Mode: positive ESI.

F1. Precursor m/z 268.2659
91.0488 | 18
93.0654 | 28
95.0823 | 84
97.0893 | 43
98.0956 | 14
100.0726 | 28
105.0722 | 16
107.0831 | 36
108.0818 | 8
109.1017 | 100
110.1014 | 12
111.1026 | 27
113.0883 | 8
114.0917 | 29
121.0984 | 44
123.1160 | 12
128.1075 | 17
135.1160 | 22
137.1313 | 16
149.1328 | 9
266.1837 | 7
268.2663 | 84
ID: Fragments with one fitting formula: 109.1017 C8H13+. Eluted at 1156 s.

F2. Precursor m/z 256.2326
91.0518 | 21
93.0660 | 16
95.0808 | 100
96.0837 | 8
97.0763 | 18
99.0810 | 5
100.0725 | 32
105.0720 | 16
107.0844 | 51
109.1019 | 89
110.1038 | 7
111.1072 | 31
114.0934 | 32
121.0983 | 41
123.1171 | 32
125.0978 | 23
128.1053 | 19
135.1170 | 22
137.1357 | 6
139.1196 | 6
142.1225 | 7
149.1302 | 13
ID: No confident match or formula. Eluted at 1047 s.

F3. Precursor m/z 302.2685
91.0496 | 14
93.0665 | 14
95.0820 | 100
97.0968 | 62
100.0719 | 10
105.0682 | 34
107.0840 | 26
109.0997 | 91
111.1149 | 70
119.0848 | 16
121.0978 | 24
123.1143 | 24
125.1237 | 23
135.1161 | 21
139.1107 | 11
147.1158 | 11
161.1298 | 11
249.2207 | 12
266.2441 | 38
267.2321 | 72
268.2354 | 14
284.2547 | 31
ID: Losses from the precursor: H2O to 284.2547, H2O + NH3 to 267.2321, 2 H2O to 266.2441. Fragments with one fitting formula: 111.1149 C8H15+. Eluted at 915 s.

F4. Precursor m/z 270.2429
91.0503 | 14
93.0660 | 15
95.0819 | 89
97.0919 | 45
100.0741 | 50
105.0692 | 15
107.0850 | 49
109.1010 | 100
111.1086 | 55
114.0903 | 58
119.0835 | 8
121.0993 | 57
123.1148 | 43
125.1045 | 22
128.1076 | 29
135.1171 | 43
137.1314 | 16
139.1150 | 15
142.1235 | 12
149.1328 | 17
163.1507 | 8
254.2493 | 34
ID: Ion formula probably C16H32NO2+. Eluted at 1142 s.
Annotated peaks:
142.1235: C8H16NO+
137.1314: C10H17+
135.1171: C10H15+
128.1076: C7H14NO+
123.1148: C9H15+
121.0993: C9H13+
119.0835: C9H11+
114.0903: C6H12NO+
109.1010: C8H13+
107.0850: C8H11+
105.0692: C8H9+
100.0741: C5H10NO+

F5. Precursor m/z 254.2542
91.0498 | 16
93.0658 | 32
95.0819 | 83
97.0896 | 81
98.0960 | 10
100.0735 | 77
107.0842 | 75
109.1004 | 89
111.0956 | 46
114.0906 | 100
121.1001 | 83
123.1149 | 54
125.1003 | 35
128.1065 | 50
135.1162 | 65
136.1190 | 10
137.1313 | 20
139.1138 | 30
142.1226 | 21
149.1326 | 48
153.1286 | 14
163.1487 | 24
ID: Unknown. Eluted at 1082 s.

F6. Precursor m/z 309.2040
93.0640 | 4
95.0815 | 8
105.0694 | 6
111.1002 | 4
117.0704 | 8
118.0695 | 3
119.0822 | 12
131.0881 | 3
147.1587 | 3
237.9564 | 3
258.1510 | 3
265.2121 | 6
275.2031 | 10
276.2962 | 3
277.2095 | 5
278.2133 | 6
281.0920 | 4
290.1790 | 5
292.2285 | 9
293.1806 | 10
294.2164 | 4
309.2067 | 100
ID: Losses from the precursor: CO2 to 265.2121. Fragments with one fitting formula: 147.1587 C6H19N4+. Eluted at 1022 s.

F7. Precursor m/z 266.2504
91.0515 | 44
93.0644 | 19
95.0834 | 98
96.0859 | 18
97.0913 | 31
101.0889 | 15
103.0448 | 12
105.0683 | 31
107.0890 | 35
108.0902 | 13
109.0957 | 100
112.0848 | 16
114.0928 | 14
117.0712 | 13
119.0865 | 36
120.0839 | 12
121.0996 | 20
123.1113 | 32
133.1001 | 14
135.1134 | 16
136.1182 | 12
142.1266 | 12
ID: The ion is C17H32NO+. A better scan would help confirm this. Some main peaks are unassigned, so the spectrum may be mixed. Eluted at 1106 s.

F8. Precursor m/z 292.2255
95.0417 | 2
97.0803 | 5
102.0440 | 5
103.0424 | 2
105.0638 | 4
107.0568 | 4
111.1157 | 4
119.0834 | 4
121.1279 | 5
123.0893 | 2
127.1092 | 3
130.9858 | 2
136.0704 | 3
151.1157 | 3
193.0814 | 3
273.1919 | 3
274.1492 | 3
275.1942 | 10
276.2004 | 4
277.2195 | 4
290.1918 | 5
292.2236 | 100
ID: Ion formula probably C16H31NNaO2+. Another ion of the same compound would help confirm this. Eluted at 1140 s.

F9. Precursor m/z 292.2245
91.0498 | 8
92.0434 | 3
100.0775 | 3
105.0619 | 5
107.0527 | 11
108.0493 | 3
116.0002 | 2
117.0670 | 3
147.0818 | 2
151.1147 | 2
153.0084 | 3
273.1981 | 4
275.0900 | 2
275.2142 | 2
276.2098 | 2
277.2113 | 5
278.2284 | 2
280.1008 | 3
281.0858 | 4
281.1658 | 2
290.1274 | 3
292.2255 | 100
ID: Ion formula probably C16H31NNaO2+. Another ion of the same compound would help confirm this. Eluted at 1143 s.

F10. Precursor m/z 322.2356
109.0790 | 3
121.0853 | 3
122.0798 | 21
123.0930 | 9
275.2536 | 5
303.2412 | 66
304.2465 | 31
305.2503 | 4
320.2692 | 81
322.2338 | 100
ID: The ion is C17H33NNaO3+. Another ion of the same compound would help confirm this. Some main peaks are unassigned, so the spectrum may be mixed. Eluted at 1146 s.

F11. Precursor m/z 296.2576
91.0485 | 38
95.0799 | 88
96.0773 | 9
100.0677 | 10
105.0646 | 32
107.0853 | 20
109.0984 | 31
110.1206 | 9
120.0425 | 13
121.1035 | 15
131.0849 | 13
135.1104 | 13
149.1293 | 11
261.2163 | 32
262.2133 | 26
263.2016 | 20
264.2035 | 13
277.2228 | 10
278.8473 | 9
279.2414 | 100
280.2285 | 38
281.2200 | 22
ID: Ion formula probably C18H34NO2+. A better scan would help confirm this. Some main peaks are unassigned, so the spectrum may be mixed. Eluted at 918 s.

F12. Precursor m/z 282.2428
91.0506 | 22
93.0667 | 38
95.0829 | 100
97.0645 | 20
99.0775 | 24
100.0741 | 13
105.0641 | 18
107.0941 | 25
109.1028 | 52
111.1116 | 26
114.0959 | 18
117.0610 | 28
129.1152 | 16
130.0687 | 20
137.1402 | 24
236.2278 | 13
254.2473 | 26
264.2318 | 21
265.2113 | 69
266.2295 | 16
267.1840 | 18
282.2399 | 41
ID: Ion formula probably C17H32NO2+. Some main peaks are unassigned, so the spectrum may be mixed. Eluted at 1145 s.

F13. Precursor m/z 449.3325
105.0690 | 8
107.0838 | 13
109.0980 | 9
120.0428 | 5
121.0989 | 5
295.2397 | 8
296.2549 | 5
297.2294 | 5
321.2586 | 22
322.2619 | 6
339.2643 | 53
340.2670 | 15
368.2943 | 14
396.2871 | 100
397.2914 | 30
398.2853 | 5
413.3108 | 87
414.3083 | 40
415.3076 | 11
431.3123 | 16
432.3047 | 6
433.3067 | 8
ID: Ion C26H45N2O4+, likely [M+H]+ of C26H44N2O4; structure open. Eluted at 977 s.
Annotated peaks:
433.3067: C25H41N2O4+
432.3047: C26H42NO4+
413.3108: C26H41N2O2+
396.2871: C26H38NO2+
368.2943: C25H38NO+
321.2586: C24H33+
296.2549: C18H34NO2+
295.2397: C17H31N2O2+
121.0989: C9H13+
120.0428: C7H6NO+
107.0838: C8H11+
105.0690: C8H9+

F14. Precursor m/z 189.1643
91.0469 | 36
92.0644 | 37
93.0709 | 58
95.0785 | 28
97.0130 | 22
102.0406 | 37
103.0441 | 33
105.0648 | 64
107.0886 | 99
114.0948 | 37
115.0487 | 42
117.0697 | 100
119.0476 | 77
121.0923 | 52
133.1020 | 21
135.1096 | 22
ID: Losses from the precursor: C4H8 to 133.1020. Fragments with one fitting formula: 93.0709 C7H9+. Eluted at 955 s.

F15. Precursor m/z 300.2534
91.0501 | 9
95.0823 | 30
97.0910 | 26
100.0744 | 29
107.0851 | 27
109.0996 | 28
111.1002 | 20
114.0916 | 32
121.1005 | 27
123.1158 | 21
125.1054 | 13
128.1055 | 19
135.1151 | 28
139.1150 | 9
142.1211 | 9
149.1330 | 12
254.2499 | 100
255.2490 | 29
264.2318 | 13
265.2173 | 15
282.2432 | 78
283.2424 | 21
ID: Ion C17H34NO3+, likely [M+H]+ of C17H33NO3; structure open. Eluted at 1148 s.
Annotated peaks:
282.2432: C17H32NO2+
265.2173: C17H29O2+
264.2318: C17H30NO+
149.1330: C11H17+
142.1211: C8H16NO+
135.1151: C10H15+
128.1055: C7H14NO+
123.1158: C9H15+
121.1005: C9H13+
114.0916: C6H12NO+
109.0996: C8H13+
107.0851: C8H11+
100.0744: C5H10NO+

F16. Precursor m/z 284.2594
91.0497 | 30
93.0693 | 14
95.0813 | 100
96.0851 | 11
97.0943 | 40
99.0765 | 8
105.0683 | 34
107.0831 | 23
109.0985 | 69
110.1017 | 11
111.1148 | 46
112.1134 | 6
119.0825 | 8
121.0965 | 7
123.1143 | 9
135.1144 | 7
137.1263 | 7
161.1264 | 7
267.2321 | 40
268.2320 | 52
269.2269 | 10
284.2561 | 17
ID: Ion formula probably C17H34NO2+. Some main peaks are unassigned, so the spectrum may be mixed. Eluted at 932 s.

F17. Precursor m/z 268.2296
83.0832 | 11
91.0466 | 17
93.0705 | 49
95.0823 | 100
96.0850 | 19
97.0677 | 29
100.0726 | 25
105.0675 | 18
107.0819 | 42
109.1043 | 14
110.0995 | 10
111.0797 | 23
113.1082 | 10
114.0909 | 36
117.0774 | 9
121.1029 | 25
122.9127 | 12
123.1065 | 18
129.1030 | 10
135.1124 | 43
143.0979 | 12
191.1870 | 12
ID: Ion formula probably C16H30NO2+. Some main peaks are unassigned, so the spectrum may be mixed. Eluted at 1073 s.

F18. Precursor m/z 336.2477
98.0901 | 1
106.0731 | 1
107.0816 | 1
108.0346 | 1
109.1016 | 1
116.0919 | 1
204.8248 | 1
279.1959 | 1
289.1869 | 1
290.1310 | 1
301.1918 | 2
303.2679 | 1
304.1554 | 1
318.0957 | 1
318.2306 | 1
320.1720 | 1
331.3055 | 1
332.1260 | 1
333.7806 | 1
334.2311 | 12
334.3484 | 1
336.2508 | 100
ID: The ion is C18H35NNaO3+. Another ion of the same compound would help confirm this. Eluted at 1118 s.

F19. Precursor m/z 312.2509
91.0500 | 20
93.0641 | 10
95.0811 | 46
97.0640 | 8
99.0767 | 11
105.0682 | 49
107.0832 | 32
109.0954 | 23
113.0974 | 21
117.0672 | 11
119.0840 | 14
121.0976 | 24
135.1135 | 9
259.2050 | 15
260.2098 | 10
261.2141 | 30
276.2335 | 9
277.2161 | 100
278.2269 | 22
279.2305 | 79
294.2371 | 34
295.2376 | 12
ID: Losses from the precursor: H2O to 294.2371. Ranked ion formulas (unconfirmed): C18H34NO3+ (score 0.75, explains 50%). The first would be C18H33NO3 as [M+H]+. If C18H34NO3+: main product ions: 277.2161 C18H29O2+, 276.2335 C18H30NO+, 259.2050 C18H27O+, 119.0840 C9H11+, 113.0974 C7H13O+, 107.0832 C8H11+, 105.0682 C8H9+, 97.0640 C6H9O+. Eluted at 1007 s.

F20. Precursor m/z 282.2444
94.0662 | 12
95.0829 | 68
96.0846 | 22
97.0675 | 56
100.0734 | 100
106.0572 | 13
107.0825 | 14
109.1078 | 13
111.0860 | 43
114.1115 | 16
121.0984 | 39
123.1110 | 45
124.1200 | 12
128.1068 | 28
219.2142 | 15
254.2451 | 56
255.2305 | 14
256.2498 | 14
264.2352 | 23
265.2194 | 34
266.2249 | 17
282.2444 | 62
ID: Ion formula probably C17H32NO2+. Some main peaks are unassigned, so the spectrum may be mixed. Eluted at 1148 s.

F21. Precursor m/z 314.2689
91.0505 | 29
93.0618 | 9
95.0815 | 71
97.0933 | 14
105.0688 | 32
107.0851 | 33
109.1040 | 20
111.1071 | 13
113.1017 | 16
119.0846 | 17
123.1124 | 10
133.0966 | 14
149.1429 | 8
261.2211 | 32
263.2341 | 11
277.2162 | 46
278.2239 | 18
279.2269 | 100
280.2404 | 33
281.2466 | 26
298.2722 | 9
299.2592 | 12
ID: Ion formula probably C18H36NO3+. Some main peaks are unassigned, so the spectrum may be mixed. Eluted at 1011 s.

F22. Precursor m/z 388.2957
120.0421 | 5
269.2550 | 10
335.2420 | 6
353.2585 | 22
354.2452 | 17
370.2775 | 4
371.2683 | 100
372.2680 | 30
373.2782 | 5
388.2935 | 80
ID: Losses from the precursor: NH3 to 371.2683, H2O + NH3 to 353.2585. Ranked ion formulas (unconfirmed): C23H38N3O2+ (score 0.81, explains 57%). The first would be C23H37N3O2 as [M+H]+. If C23H38N3O2+: main product ions: 371.2683 C23H35N2O2+, 353.2585 C23H33N2O+, 269.2550 C16H33N2O+, 120.0421 C7H6NO+. Eluted at 1071 s.

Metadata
Organism or sample type: Bacteria (unidentified marine isolate)
Instrument: micrOTOF-Q II
Preparation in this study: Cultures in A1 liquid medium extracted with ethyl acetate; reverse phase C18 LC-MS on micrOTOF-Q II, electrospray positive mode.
Extract: ethyl acetate
Insecticidal activity class: C
Method: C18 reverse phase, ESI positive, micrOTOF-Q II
Medium: A1 liquid medium
Material: bacterial culture extract
Dataset: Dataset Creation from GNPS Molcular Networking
Tags: Marine, Bacteria
MassIVE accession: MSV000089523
